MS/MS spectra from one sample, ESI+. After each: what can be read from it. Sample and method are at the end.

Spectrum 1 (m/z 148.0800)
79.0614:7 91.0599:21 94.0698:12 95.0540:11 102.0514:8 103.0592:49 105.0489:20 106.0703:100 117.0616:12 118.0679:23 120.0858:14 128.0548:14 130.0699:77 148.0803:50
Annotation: C6H14NOS+; most likely C6H13NOS as [M+H]+. No structure assigned. This scan alone may not settle the call. Confidence 0.74. Retention time: 215 s.
Peak assignments: 103.0592 C5H11S+ (loss of CH3NO) | 106.0703 C4H12NS+ (loss of C2H2O) | 118.0679 C5H12NS+ (loss of CH2O) | 120.0858 C5H14NS+ (loss of CO) | 130.0699 C6H12NS+ (loss of H2O) | 148.0803 C6H14NOS+ (precursor)

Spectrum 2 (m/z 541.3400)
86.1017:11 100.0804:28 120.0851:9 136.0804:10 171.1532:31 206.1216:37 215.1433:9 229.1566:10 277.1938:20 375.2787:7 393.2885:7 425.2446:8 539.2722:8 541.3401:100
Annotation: Tentative composition C30H45N4O5+. This scan alone may not settle the call. Retention time: 212 s.

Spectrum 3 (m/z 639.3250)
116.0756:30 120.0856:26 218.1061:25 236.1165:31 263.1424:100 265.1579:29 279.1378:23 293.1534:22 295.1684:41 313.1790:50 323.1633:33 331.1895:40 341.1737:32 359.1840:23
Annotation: Tentative composition C30H47N4O11+. Confidence 0.64. Retention time: 215 s.
Peak assignments: 359.1840 C16H27N2O7+
Candidates for C30H46N4O11 [M+H]+, with the chance of each: CC(C)CC(NC(=O)C(NCC(=O)C(O)C(O)C(O)CO)C(C)O)C(=O)NC(Cc1ccccc1)C(=O)N1CCCC1C(=O)O (in silico) 0.14 | something else 0.86

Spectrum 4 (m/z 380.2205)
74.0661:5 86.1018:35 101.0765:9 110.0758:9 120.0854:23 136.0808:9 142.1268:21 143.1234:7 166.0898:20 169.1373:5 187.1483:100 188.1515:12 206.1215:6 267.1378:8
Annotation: Ion formula C19H30N3O5+; adduct and structure open. This scan alone may not settle the call. Retention time: 208 s.

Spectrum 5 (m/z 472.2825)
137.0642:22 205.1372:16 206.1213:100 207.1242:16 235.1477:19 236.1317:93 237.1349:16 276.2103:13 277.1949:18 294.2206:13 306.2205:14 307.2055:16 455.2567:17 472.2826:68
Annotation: Tentative composition C26H38N3O5+. Confidence 0.64. Retention time: 206 s.
Peak assignments: 294.2206 C16H28N3O2+ (loss of C10H10O3) | 306.2205 C17H28N3O2+ (loss of C9H10O3) | 455.2567 C26H35N2O5+ (loss of NH3) | 472.2826 C26H38N3O5+ (precursor)
Candidates for C26H37N3O5 [M+H]+, with the chance of each: COc1cc(CCC(=O)NCCCN(CCCCN)C(=O)CCc2ccc(O)cc2)ccc1O (in silico) 0.07 | COc1cc(CCC(=O)NCCCCNCCCNC(=O)CCc2ccc(O)cc2)ccc1O (in silico) 0.03 | something else 0.90

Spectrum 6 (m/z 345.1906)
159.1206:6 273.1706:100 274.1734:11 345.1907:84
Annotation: Tentative composition C21H29O2S+. This scan alone may not settle the call. Confidence 0.71. Retention time: 238 s.
Peak assignments: 159.1206 C9H19S+ (loss of C12H10O2) | 273.1706 C18H25S+ (loss of C3H4O2) | 345.1907 C21H29O2S+ (precursor)
Candidates for C21H28O2S [M+H]+, with the chance of each: CC(=O)C1CCC2C3CC4SCC5(CCC(=O)C=C45)C3CCC12C 0.25 | CC(=O)C1CCC2C3CC4=C5CC(=O)CCC5(CS4)C3CCC12C 0.05 | something else 0.70

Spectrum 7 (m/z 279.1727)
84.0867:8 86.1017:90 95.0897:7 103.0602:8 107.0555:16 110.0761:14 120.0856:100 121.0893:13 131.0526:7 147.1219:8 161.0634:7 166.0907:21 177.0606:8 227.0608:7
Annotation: Tentative composition C15H23N2O3+. This scan alone may not settle the call. Some main peaks are unassigned, so the spectrum may be mixed. Retention time: 227 s.

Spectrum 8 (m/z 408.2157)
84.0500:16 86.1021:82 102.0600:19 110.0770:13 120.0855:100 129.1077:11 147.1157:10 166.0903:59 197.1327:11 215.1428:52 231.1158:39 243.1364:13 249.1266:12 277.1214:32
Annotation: Tentative composition C20H30N3O6+. This scan alone may not settle the call. Retention time: 212 s.

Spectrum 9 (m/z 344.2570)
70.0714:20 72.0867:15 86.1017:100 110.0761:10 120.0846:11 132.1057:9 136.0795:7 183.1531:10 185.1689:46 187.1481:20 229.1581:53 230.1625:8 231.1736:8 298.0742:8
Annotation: C17H34N3O4+; most likely C17H33N3O4 as [M+H]+. No structure assigned. Some main peaks are unassigned, so the spectrum may be mixed. Retention time: 207 s.

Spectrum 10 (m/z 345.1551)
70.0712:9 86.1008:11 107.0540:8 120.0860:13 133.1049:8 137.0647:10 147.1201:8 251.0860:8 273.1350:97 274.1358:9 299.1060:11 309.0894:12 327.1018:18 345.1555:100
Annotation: Tentative composition C14H26NaO8+. The call may need more than this one scan. Confidence 0.52. Retention time: 231 s.

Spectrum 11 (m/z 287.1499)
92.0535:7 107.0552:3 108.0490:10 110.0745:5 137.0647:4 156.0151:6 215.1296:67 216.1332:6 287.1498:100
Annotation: C12H24NaO6+; most likely C12H24O6 as [M+Na]+. No structure assigned. This scan alone may not settle the call. Confidence 0.83. Retention time: 213 s.
Peak assignments: 215.1296 C11H19O4+ (loss of CH5NaO2) | 287.1498 C12H24NaO6+ (precursor)
Candidates for C12H24O6 [M+Na]+, with the chance of each: 3-[2-[2-(2-propoxyethoxy)ethoxy]ethoxy]propanoic acid, CCCOCCOCCOCCOCCC(=O)O 0.39 | something else 0.61

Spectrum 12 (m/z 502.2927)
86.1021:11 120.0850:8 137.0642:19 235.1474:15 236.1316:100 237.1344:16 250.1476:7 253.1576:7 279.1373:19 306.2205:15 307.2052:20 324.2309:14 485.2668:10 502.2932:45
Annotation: Tentative composition C27H40N3O6+. Confidence 0.60. Retention time: 211 s.
Peak assignments: 253.1576 C13H21N2O3+ | 306.2205 C17H28N3O2+ (loss of C10H12O4) | 324.2309 C17H30N3O3+ (loss of C10H10O3) | 485.2668 C27H37N2O6+ (loss of NH3) | 502.2932 C27H40N3O6+ (precursor)
Candidates for C27H39N3O6 [M+H]+, with the chance of each: COc1cc(CCC(=O)NCCCN(CCCCN)C(=O)CCc2ccc(O)c(OC)c2)ccc1O (in silico) 0.09 | COc1cc(CCC(=O)NCCCCNCCCNC(=O)CCc2ccc(O)c(OC)c2)ccc1O (in silico) 0.04 | something else 0.87

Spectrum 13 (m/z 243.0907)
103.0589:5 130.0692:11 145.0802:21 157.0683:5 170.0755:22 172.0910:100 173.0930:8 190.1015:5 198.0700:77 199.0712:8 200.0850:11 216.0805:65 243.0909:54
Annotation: Tentative composition C12H11N4O2+. This scan alone may not settle the call. Some main peaks are unassigned, so the spectrum may be mixed. Retention time: 228 s.

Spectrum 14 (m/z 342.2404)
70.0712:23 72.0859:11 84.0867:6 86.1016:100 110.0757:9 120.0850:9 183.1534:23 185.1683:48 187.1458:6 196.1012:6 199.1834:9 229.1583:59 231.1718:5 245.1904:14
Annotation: Ion formula C17H32N3O4+; adduct and structure open. This scan alone may not settle the call. Some main peaks are unassigned, so the spectrum may be mixed. Retention time: 204 s.

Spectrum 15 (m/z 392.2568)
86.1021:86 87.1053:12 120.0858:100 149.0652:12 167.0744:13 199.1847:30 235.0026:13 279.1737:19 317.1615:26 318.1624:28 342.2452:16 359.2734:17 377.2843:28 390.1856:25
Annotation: Tentative composition C21H34N3O4+. Some main peaks are unassigned, so the spectrum may be mixed. Retention time: 235 s.

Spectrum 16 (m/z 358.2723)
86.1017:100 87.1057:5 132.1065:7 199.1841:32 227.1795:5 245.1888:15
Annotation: Tentative composition C18H36N3O4+. Some main peaks are unassigned, so the spectrum may be mixed. Retention time: 223 s.

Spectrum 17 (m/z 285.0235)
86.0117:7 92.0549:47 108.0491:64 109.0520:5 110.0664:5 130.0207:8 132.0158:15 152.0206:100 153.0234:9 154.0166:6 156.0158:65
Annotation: Tentative composition C10H10ClN4O2S+. Retention time: 207 s.

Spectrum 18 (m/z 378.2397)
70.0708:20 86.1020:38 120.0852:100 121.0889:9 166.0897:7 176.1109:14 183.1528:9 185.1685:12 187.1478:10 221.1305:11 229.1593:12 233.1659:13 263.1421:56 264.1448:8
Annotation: Tentative composition C20H32N3O4+. Some main peaks are unassigned, so the spectrum may be mixed. Retention time: 220 s.

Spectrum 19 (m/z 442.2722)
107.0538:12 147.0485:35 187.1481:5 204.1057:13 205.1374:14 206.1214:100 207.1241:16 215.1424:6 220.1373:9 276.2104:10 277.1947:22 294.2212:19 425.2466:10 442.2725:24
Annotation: Tentative composition C25H36N3O4+. This scan alone may not settle the call. Some main peaks are unassigned, so the spectrum may be mixed. Retention time: 213 s.

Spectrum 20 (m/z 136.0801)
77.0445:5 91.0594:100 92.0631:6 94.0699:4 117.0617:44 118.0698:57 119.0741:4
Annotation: Formula candidates: C5H14NOS+ (score 0.62, explains 67%). Top candidate: [M+H]+ of C5H13NOS. If C5H14NOS+: fragments: 118.0698 C5H12NS+, 91.0594 C4H11S+. Losses from the precursor: H2O to 118.0698, CH3NO to 91.0594. Retention time: 223 s.

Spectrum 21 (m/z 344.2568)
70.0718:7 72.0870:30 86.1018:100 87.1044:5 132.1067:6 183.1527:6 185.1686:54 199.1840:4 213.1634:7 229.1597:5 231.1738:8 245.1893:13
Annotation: C17H34N3O4+; most likely C17H33N3O4 as [M+H]+. No structure assigned. Some main peaks are unassigned, so the spectrum may be mixed. Retention time: 210 s.

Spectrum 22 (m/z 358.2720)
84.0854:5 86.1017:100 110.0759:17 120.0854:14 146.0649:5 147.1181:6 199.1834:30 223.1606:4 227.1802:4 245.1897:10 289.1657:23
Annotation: Tentative composition C18H36N3O4+. Some main peaks are unassigned, so the spectrum may be mixed. Retention time: 220 s.

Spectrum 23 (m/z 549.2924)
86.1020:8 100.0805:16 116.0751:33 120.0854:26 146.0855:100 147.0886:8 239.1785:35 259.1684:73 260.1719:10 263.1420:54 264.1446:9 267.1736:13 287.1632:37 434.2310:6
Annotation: Tentative composition C27H41N4O8+. Confidence 0.63. Retention time: 223 s.
Peak assignments: 239.1785 C13H23N2O2+ | 263.1420 C14H19N2O3+ | 287.1632 C13H23N2O5+ | 434.2310 C22H32N3O6+ (loss of C5H9NO2)

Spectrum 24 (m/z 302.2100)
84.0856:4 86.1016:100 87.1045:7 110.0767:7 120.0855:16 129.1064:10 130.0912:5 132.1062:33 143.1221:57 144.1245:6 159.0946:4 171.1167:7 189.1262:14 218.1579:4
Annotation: Tentative composition C14H28N3O4+. Some main peaks are unassigned, so the spectrum may be mixed. Retention time: 200 s.

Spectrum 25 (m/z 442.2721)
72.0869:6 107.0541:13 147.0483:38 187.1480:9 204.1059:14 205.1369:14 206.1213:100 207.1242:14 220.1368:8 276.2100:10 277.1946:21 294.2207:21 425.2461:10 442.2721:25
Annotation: Tentative composition C25H36N3O4+. This scan alone may not settle the call. Some main peaks are unassigned, so the spectrum may be mixed. Retention time: 211 s.

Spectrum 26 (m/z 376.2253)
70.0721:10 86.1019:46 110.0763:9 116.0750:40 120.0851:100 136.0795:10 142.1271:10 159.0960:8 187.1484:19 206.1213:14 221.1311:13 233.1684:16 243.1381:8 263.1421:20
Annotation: Ion formula C20H30N3O4+; adduct and structure open. Some main peaks are unassigned, so the spectrum may be mixed. Retention time: 212 s.

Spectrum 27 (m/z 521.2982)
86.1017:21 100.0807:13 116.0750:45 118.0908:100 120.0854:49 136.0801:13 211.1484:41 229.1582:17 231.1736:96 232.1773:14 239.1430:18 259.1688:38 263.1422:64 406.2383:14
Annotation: Tentative composition C26H41N4O7+. Confidence 0.51. Retention time: 222 s.
Peak assignments: 211.1484 C16H19+ | 406.2383 C21H32N3O5+ (loss of C5H9NO2)

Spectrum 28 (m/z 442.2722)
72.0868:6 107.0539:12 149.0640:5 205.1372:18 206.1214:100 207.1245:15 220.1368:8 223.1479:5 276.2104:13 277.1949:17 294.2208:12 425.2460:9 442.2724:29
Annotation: Tentative composition C25H36N3O4+. This scan alone may not settle the call. Some main peaks are unassigned, so the spectrum may be mixed. Retention time: 201 s.

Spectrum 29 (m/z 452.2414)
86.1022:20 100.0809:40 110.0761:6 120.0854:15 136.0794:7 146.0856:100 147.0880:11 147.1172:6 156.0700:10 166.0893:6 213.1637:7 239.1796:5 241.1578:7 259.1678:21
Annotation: C22H34N3O7+; most likely C22H33N3O7 as [M+H]+. No structure assigned. Likely class: Carboxylic acids and derivatives. Confidence 0.81. Retention time: 215 s.
Peak assignments: 147.1172 C11H15+ | 213.1637 C16H21+ | 239.1796 C18H23+ | 241.1578 C12H21N2O3+ | 259.1678 C12H23N2O4+ (loss of C10H11NO3)

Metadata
Organism: Mus musculus
Instrument: impact
Treatment: uninfected control
Material: feces
Extract: 50% methanol
Time: day 90 post-infection
Method: LC-MS C18 positive ESI, maXis Impact
Latitude and longitude as deposited: 32.84 N, 117.26 W
Infection phase: post
Health: healthy
Repository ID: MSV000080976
